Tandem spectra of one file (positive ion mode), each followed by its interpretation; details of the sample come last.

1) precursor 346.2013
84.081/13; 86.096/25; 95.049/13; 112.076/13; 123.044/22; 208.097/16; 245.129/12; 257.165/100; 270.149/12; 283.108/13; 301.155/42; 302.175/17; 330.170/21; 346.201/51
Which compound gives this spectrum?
Tentative composition C20H28NO4+. This scan alone may not settle the call. Retention time: 218 s.

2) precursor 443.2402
57.034/5 (C3H5O+); 59.050/100 (C3H7O+); 60.053/4; 91.889/2; 99.081/3; 117.091/35 (C6H13O2+); 118.094/3; 172.950/2; 175.133/14 (C9H19O3+); 233.175/3; 234.179/2; 251.186/4; 443.240/52 (C21H40KO7+ (precursor))
Annotation?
A weak lead: MG 18:1;O3, C21H40O7, [M+K]+. Another ion of the same compound would help confirm this. Retention time: 222 s.

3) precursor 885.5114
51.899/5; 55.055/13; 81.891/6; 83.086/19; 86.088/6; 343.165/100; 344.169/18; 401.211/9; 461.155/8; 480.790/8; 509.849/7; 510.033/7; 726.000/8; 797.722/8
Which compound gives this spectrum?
Fragments with one fitting formula: 83.086 C6H11+, 55.055 C4H7+. Retention time: 225 s.
